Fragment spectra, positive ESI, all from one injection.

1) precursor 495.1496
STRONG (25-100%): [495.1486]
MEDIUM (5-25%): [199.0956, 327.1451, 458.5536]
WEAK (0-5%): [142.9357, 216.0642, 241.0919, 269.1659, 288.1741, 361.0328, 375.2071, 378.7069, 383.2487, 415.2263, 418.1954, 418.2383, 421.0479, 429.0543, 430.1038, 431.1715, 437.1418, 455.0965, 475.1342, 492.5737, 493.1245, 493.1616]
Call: Ion formula probably C19H28KN4O9+. This ion alone may not settle the call. tR 135 s.

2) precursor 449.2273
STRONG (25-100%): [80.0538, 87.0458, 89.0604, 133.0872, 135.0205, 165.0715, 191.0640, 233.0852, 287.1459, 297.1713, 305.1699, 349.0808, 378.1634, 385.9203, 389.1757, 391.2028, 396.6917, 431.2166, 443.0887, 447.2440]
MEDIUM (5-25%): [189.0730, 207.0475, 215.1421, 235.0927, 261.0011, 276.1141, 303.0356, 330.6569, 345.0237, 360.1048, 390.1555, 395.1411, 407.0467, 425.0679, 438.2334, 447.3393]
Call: Precursor loses H2O to 431.2166. Low-mass fragments fit 89.0604 C4H9O2+. Often a marker: 89.0604 (polyethylene glycol unit); isomers are possible. No confident formula. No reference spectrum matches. tR 175 s.

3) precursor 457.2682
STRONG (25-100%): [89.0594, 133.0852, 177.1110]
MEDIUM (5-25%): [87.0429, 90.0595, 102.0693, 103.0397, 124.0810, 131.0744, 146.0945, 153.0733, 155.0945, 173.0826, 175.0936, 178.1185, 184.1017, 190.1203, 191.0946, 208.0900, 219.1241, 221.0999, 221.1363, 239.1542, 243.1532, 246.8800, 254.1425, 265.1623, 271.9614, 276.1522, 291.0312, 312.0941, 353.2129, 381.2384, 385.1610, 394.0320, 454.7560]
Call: Low-mass fragments fit 103.0397 C4H7O3+, 89.0594 C4H9O2+, 87.0429 C4H7O2+. Often a marker: 89.0594 (polyethylene glycol unit); isomers are possible. No confident formula. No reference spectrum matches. tR 201 s.

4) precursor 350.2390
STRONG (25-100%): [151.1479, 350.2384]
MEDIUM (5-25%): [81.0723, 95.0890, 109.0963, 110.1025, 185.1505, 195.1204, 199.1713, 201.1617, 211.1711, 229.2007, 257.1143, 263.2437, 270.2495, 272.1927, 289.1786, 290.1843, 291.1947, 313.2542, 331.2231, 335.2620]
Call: Precursor loses C6H6 to 272.1927. Low-mass fragments fit 151.1479 C11H19+. No confident formula. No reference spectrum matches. tR 347 s.

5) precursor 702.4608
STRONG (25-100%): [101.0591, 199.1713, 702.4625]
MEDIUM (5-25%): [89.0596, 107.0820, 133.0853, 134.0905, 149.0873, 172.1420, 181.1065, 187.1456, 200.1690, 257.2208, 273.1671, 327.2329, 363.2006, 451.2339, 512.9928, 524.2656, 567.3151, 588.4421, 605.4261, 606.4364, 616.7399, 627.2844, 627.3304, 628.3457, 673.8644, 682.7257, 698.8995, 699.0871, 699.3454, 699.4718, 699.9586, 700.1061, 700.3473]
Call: Ion formula probably C33H68NO14+. A better scan would help confirm this. Much of the strong signal is not assigned to this ion. tR 359 s.

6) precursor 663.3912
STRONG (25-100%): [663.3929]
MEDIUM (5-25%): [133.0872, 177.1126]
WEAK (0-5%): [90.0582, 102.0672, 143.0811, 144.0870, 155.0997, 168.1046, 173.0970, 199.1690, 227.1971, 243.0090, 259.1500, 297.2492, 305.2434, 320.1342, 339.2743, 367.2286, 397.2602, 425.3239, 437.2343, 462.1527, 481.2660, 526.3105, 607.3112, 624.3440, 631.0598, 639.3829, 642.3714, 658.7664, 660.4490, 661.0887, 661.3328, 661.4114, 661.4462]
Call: Ion formula probably C33H59O13+. A better scan would help confirm this. tR 360 s.

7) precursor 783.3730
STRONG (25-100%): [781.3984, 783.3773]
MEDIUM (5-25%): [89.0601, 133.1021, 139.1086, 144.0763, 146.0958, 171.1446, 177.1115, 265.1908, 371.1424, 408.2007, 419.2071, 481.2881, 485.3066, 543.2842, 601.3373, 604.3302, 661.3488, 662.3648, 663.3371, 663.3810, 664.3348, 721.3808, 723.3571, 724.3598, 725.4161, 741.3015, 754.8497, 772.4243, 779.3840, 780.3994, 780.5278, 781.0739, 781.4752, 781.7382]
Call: Low-mass fragments fit 146.0958 C10H12N+, 89.0601 C4H9O2+. No confident formula. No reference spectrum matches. tR 361 s.

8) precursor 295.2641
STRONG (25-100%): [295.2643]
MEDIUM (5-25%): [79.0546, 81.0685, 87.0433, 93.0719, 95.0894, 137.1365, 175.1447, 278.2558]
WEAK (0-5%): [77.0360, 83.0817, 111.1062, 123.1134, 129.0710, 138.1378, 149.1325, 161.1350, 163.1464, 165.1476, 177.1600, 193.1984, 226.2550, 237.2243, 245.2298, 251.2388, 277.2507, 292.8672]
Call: C19H35O2+; most likely C19H34O2 as [M+H]+. No structure assigned. tR 398 s.

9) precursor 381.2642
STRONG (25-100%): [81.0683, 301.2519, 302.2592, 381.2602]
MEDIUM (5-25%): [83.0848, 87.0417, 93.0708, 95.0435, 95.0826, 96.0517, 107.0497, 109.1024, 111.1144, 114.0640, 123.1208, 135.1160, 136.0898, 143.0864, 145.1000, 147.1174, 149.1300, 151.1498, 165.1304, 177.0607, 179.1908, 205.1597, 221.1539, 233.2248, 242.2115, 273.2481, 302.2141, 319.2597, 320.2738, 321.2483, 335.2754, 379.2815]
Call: Low-mass fragments fit 147.1174 C11H15+, 135.1160 C10H15+, 107.0497 C7H7O+, 83.0848 C6H11+. No confident formula. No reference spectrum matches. tR 425 s.

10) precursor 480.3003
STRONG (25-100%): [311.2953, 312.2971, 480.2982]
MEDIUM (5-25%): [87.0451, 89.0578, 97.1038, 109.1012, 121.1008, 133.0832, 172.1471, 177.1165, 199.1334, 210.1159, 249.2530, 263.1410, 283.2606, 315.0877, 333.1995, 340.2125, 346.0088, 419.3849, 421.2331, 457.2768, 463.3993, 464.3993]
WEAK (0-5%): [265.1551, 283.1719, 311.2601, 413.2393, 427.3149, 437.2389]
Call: Low-mass fragments fit 121.1008 C9H13+, 109.1012 C8H13+. No confident formula. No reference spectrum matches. tR 473 s.

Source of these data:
Sample origin: Homo sapiens
Instrument: maXis
Study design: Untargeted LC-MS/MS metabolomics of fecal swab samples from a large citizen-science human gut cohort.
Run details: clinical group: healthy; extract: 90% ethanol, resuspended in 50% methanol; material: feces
Data set: AmericanGut3K dataset
Repository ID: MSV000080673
